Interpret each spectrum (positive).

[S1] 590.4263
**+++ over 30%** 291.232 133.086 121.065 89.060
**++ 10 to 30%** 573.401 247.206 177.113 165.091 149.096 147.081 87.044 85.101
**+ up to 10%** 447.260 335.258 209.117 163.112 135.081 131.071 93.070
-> Tentatively CCCCCCCCCc1ccc(OCCOCCOCCOCCOCCOCCOCCOCCO)cc1 or a related isomer (C31H56O9, [M+NH4]+). Class: Phenol ethers. Retention 10.7 min.
Annotated peaks: 573.401 C31H57O9+ loss of NH3 | 447.260 C22H39O9+ loss of C9H21N | 291.232 C19H31O2+ | 247.206 C17H27O+ | 209.117 C12H17O3+ | 165.091 C10H13O2+ | 163.112 C11H15O+ | 149.096 C10H13O+ | 147.081 C10H11O+ | 135.081 C9H11O+ | 131.071 C6H11O3+ | 121.065 C8H9O+ | 93.070 C7H9+ | 87.044 C4H7O2+ | 85.101 C6H13+
Structure candidates for C31H56O9 [M+NH4]+, most likely first: CCCCCCCCCc1ccc(OCCOCCOCCOCCOCCOCCOCCOCCO)cc1, p=30% | CCCCCCC(C)(C)c1ccc(OCCOCCOCCOCCOCCOCCOCCOCCO)cc1, p=20% | not listed, p=50%

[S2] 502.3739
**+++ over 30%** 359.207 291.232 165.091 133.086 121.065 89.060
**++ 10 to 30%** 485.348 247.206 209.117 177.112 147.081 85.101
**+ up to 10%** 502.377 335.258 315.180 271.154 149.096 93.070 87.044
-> Tentatively CCCCCCCCCc1ccc(OCCOCCOCCOCCOCCOCCO)cc1 or a related isomer (C27H48O7, [M+NH4]+). Retention 10.7 min.
Annotated peaks: 502.377 C27H52NO7+ (precursor) | 485.348 C27H49O7+ loss of NH3 | 359.207 C18H31O7+ loss of C9H21N | 315.180 C16H27O6+ loss of C11H25NO | 271.154 C14H23O5+ | 247.206 C17H27O+ | 209.117 C12H17O3+ | 165.091 C10H13O2+ | 149.096 C10H13O+ | 147.081 C10H11O+ | 121.065 C8H9O+ | 93.070 C7H9+ | 87.044 C4H7O2+ | 85.101 C6H13+
Structure candidates for C27H48O7 [M+NH4]+, most likely first: CCCCCCC(C)(C)c1ccc(OCCOCCOCCOCCOCCOCCO)cc1, p=21% | CCCCCCCCCc1ccc(OCCOCCOCCOCCOCCOCCO)cc1, p=14% | not listed, p=65%

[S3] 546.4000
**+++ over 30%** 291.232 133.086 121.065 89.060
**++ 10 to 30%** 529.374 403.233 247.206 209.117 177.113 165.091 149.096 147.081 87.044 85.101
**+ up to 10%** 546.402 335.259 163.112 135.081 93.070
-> Tentatively CCCCCCCCCc1ccc(OCCOCCOCCOCCOCCOCCOCCO)cc1 or a related isomer (C29H52O8, [M+NH4]+). Class: Benzene and substituted derivatives. Retention 10.7 min.
Annotated peaks: 546.402 C29H56NO8+ (precursor) | 529.374 C29H53O8+ loss of NH3 | 403.233 C20H35O8+ loss of C9H21N | 291.232 C19H31O2+ | 247.206 C17H27O+ | 209.117 C12H17O3+ | 165.091 C10H13O2+ | 163.112 C11H15O+ | 149.096 C10H13O+ | 147.081 C10H11O+ | 135.081 C9H11O+ | 121.065 C8H9O+ | 93.070 C7H9+ | 87.044 C4H7O2+ | 85.101 C6H13+
Structure candidates for C29H52O8 [M+NH4]+, most likely first: CCCCCCCCCc1ccc(OCCOCCOCCOCCOCCOCCOCCO)cc1, p=22% | CCCCCCC(C)(C)c1ccc(OCCOCCOCCOCCOCCOCCOCCO)cc1, p=18% | not listed, p=60%

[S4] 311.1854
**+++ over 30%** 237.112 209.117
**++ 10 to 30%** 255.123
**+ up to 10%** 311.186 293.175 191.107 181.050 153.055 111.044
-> C17H27O5+; most likely C17H26O5 as [M+H]+. No structure assigned. Retention 10.7 min.
Annotated peaks: 311.186 C17H27O5+ (precursor) | 293.175 C17H25O4+ loss of H2O | 255.123 C13H19O5+ loss of C4H8 | 237.112 C13H17O4+ loss of C4H10O | 209.117 C12H17O3+ loss of C5H10O2 | 191.107 C12H15O2+ loss of C5H12O3 | 181.050 C9H9O4+ loss of C8H18O | 153.055 C8H9O3+ loss of C9H18O2 | 111.044 C6H7O2+

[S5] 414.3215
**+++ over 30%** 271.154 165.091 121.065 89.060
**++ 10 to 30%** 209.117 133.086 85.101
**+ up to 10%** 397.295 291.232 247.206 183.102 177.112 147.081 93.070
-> C23H44NO5+; most likely C23H40O5 as [M+NH4]+. No structure assigned. Retention 10.7 min.
Annotated peaks: 397.295 C23H41O5+ loss of NH3 | 271.154 C14H23O5+ loss of C9H21N | 209.117 C12H17O3+ | 183.102 C10H15O3+ | 165.091 C10H13O2+ | 147.081 C10H11O+ | 121.065 C8H9O+ | 93.070 C7H9+ | 85.101 C6H13+
Structure candidates for C23H40O5 [M+NH4]+, most likely first: CCCCCCC(C)(C)c1ccc(OCCOCCOCCOCCO)cc1, p=30% | not listed, p=70%

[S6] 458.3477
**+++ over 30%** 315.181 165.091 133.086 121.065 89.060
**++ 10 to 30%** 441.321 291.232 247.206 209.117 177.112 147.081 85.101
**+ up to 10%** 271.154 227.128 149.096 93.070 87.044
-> Tentatively CCCCCCCCCc1ccc(OCCOCCOCCOCCOCCO)cc1 or a related isomer (C25H44O6, [M+NH4]+). Class: Benzene and substituted derivatives. Retention 10.7 min.
Annotated peaks: 441.321 C25H45O6+ loss of NH3 | 315.181 C16H27O6+ loss of C9H21N | 271.154 C14H23O5+ loss of C11H25NO | 247.206 C17H27O+ | 227.128 C12H19O4+ | 209.117 C12H17O3+ | 165.091 C10H13O2+ | 149.096 C10H13O+ | 147.081 C10H11O+ | 121.065 C8H9O+ | 93.070 C7H9+ | 87.044 C4H7O2+ | 85.101 C6H13+
Structure candidates for C25H44O6 [M+NH4]+, most likely first: CCCCCCC(C)(C)c1ccc(OCCOCCOCCOCCOCCO)cc1, p=28% | CCCCCCCCCc1ccc(OCCOCCOCCOCCOCCO)cc1, p=14% | not listed, p=58%

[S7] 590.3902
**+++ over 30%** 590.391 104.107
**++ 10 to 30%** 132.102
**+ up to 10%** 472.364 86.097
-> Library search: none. Tentative formulas, best first: C30H56NO10+ (score 0.83, explains 100%). Fragments with one fitting formula: 132.102 C6H14NO2+, 104.107 C5H14NO+, 86.097 C5H12N+. Possible markers: 104.107 (choline). Retention 10.8 min.

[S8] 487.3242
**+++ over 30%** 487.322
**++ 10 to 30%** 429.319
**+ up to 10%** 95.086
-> Tentative composition C24H48NaO8+. This ion alone may not settle the call. Retention 10.8 min.
Annotated peaks: 487.322 C24H48NaO8+ (precursor) | 429.319 C22H46NaO6+ loss of C2H2O2 | 95.086 C7H11+

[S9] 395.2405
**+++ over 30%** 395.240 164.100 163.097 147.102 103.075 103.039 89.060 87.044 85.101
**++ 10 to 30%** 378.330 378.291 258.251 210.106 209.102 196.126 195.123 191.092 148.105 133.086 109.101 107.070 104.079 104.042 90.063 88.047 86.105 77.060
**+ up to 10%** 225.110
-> C20H36NaO6+; most likely C20H36O6 as [M+Na]+. No structure assigned. A better scan would help confirm this. Retention 10.8 min.
Annotated peaks: 395.240 C20H36NaO6+ (precursor) | 225.110 C10H18NaO4+ loss of C10H18O2 | 209.102 C8H17O6+ loss of C12H19Na | 195.123 C8H19O5+ | 191.092 C8H15O5+ | 163.097 C7H15O4+ | 147.102 C7H15O3+ | 133.086 C6H13O3+ | 109.101 C8H13+ | 107.070 C4H11O3+ | 103.075 C5H11O2+ | 103.039 C4H7O3+ | 89.060 C4H9O2+ | 87.044 C4H7O2+ | 85.101 C6H13+ | 77.060 C3H9O2+

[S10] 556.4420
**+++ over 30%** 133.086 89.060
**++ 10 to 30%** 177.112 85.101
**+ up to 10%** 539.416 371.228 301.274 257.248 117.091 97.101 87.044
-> Tentatively Octaethylene glycol monododecyl ether, CCCCCCCCCCCCOCCOCCOCCOCCOCCOCCOCCOCCO or a related isomer (C28H58O9, [M+NH4]+). Class: Organooxygen compounds. Retention 10.9 min.
Annotated peaks: 539.416 C28H59O9+ loss of NH3 | 371.228 C16H35O9+ loss of C12H27N | 301.274 C18H37O3+ | 257.248 C16H33O2+ | 177.112 C8H17O4+ | 133.086 C6H13O3+ | 117.091 C6H13O2+ | 97.101 C7H13+ | 89.060 C4H9O2+ | 87.044 C4H7O2+ | 85.101 C6H13+
Structure candidates for C28H58O9 [M+NH4]+, most likely first: Octaethylene glycol monododecyl ether, CCCCCCCCCCCCOCCOCCOCCOCCOCCOCCOCCOCCO, p=58% | not listed, p=42%

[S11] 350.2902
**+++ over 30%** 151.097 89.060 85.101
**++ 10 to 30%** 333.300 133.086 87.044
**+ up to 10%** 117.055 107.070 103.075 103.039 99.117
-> Tentative composition C18H40NO5+. Retention 10.9 min.
Annotated peaks: 151.097 C6H15O4+ loss of C12H25NO | 117.055 C5H9O3+ | 107.070 C4H11O3+ | 103.075 C5H11O2+ | 103.039 C4H7O3+ | 99.117 C7H15+ | 87.044 C4H7O2+ | 85.101 C6H13+

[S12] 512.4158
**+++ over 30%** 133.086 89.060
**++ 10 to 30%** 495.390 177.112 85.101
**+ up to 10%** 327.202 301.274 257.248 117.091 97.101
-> Likely Dodecylheptaglycol, CCCCCCCCCCCCOCCOCCOCCOCCOCCOCCOCCO or a close isomer (C26H54O8, [M+NH4]+). Class: Organooxygen compounds. Retention 10.9 min.
Annotated peaks: 495.390 C26H55O8+ loss of NH3 | 327.202 C14H31O8+ loss of C12H27N | 257.248 C16H33O2+ | 177.112 C8H17O4+ | 133.086 C6H13O3+ | 117.091 C6H13O2+ | 97.101 C7H13+ | 89.060 C4H9O2+ | 85.101 C6H13+
Structure candidates for C26H54O8 [M+NH4]+, most likely first: Dodecylheptaglycol, CCCCCCCCCCCCOCCOCCOCCOCCOCCOCCOCCO, p=70% | not listed, p=30%

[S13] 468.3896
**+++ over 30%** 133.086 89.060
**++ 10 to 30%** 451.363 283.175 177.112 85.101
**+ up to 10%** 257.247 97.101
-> C24H54NO7+; most likely C24H50O7 as [M+NH4]+. No structure assigned. Class: Organooxygen compounds. Retention 10.9 min.
Annotated peaks: 451.363 C24H51O7+ loss of NH3 | 283.175 C12H27O7+ loss of C12H27N | 257.247 C16H33O2+ | 97.101 C7H13+ | 85.101 C6H13+
Structure candidates for C24H50O7 [M+NH4]+, most likely first: Hexaethylene glycol monododecyl ether, CCCCCCCCCCCCOCCOCCOCCOCCOCCOCCO, p=38% | CCCCCCCCCCC(C)OCCOCCOCCOCCOCCOCCO (in silico), p=5% | not listed, p=57%

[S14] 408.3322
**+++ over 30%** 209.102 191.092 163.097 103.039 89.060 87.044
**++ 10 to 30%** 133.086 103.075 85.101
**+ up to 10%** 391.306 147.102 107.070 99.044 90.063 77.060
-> Tentatively 2-[2-[2-(2-tridecoxyethoxy)ethoxy]ethoxy]acetic acid, CCCCCCCCCCCCCOCCOCCOCCOCC(=O)O or a related isomer (C21H42O6, [M+NH4]+). Retention 10.9 min.
Annotated peaks: 391.306 C21H43O6+ loss of NH3 | 209.102 C8H17O6+ loss of C13H29N | 191.092 C8H15O5+ | 163.097 C7H15O4+ | 147.102 C7H15O3+ | 107.070 C4H11O3+ | 103.075 C5H11O2+ | 103.039 C4H7O3+ | 99.044 C5H7O2+ | 87.044 C4H7O2+ | 85.101 C6H13+ | 77.060 C3H9O2+
Structure candidates for C21H42O6 [M+NH4]+, most likely first: 2-[2-[2-(2-tridecoxyethoxy)ethoxy]ethoxy]acetic acid, CCCCCCCCCCCCCOCCOCCOCCOCC(=O)O, p=52% | tridecyl 2-[2-[2-(2-hydroxyethoxy)ethoxy]ethoxy]acetate, CCCCCCCCCCCCCOC(=O)COCCOCCOCCO, p=14% | not listed, p=34%

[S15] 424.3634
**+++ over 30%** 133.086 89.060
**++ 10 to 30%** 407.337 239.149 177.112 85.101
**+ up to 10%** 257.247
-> Likely Laureth-5, CCCCCCCCCCCCOCCOCCOCCOCCOCCO or a close isomer (C22H46O6, [M+NH4]+). Retention 10.9 min.
Annotated peaks: 407.337 C22H47O6+ loss of NH3 | 239.149 C10H23O6+ loss of C12H27N | 85.101 C6H13+
Structure candidates for C22H46O6 [M+NH4]+, most likely first: Laureth-5, CCCCCCCCCCCCOCCOCCOCCOCCOCCO, p=82% | not listed, p=18%

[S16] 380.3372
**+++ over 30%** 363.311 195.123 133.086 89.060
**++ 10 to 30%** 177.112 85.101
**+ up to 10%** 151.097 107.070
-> Likely 3,6,9,12-Tetraoxatetracosan-1-ol, CCCCCCCCCCCCOCCOCCOCCOCCO or a close isomer (C20H42O5, [M+NH4]+). Class: Organooxygen compounds. Retention 10.9 min.
Annotated peaks: 363.311 C20H43O5+ loss of NH3 | 195.123 C8H19O5+ loss of C12H27N | 151.097 C6H15O4+ | 107.070 C4H11O3+ | 85.101 C6H13+
Structure candidates for C20H42O5 [M+NH4]+, most likely first: 3,6,9,12-Tetraoxatetracosan-1-ol, CCCCCCCCCCCCOCCOCCOCCOCCO, p=83% | 2-[2-[2-[2-(3-methylundecoxy)ethoxy]ethoxy]ethoxy]ethanol, CCCCCCCCC(C)CCOCCOCCOCCOCCO, p=6% | not listed, p=11%

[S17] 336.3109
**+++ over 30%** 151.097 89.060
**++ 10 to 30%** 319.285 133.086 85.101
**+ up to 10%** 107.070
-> Likely Triethylene Glycol Monododecyl Ether, CCCCCCCCCCCCOCCOCCOCCO or a close isomer (C18H38O4, [M+NH4]+). Class: Organooxygen compounds. Retention 10.9 min.
Annotated peaks: 319.285 C18H39O4+ loss of NH3 | 151.097 C6H15O4+ loss of C12H27N | 107.070 C4H11O3+ | 85.101 C6H13+
Structure candidates for C18H38O4 [M+NH4]+, most likely first: Triethylene Glycol Monododecyl Ether, CCCCCCCCCCCCOCCOCCOCCO, p=72% | 2-[2-[2-(10-methylundecoxy)ethoxy]ethoxy]ethanol, CC(C)CCCCCCCCCOCCOCCOCCO, p=6% | 2-[2-[2-(3-methylundecoxy)ethoxy]ethoxy]ethanol, CCCCCCCCC(C)CCOCCOCCOCCO, p=5% | 2-[2-[2-(9-methylundecoxy)ethoxy]ethoxy]ethanol, CCC(C)CCCCCCCCOCCOCCOCCO, p=4% | 2-[2-[2-(5-methylundecoxy)ethoxy]ethoxy]ethanol, CCCCCCC(C)CCCCOCCOCCOCCO, p=3% | not listed, p=10%

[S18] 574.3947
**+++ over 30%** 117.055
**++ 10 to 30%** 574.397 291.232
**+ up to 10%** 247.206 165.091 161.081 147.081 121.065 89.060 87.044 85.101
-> Tentatively CCCCCCCCCc1ccc(OCCOCCOCCOCCOCCOCCOCC(=O)OC)cc1 or a related isomer (C30H52O9, [M+NH4]+). Class: Phenol ethers. Retention 10.9 min.
Annotated peaks: 574.397 C30H56NO9+ (precursor) | 291.232 C19H31O2+ | 247.206 C17H27O+ | 165.091 C10H13O2+ | 161.081 C7H13O4+ | 147.081 C10H11O+ | 121.065 C8H9O+ | 117.055 C5H9O3+ | 89.060 C4H9O2+ | 87.044 C4H7O2+ | 85.101 C6H13+
Structure candidates for C30H52O9 [M+NH4]+, most likely first: CCCCCCCCCc1ccc(OCCOCCOCCOCCOCCOCCOCC(=O)OC)cc1, p=41% | CCCCCCCCCc1ccc(OCCOCCOCCOCCOCCOCCOCCC(=O)O)cc1, p=19% | not listed, p=40%

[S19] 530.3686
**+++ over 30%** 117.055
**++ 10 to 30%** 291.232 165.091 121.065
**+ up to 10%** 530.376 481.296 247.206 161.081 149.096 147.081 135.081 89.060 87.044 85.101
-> Tentatively CCCCCCCCCc1ccc(OCCOCCOCCOCCOCCOCC(=O)OC)cc1 or a related isomer (C28H48O8, [M+NH4]+). Retention 11.0 min.
Annotated peaks: 530.376 C28H52NO8+ (precursor) | 291.232 C19H31O2+ | 247.206 C17H27O+ | 165.091 C10H13O2+ | 161.081 C7H13O4+ | 149.096 C10H13O+ | 147.081 C10H11O+ | 135.081 C9H11O+ | 121.065 C8H9O+ | 117.055 C5H9O3+ | 87.044 C4H7O2+ | 85.101 C6H13+
Structure candidates for C28H48O8 [M+NH4]+, most likely first: CCCCCCCCCc1ccc(OCCOCCOCCOCCOCCOCC(=O)OC)cc1, p=27% | CCCCCCC(C)(C)c1ccc(OCCOCCOCCOCCOCCOCC(=O)OC)cc1 (in silico), p=9% | not listed, p=64%

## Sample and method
Source given for the study: environmental samples
Instrument: Q Exactive
Material: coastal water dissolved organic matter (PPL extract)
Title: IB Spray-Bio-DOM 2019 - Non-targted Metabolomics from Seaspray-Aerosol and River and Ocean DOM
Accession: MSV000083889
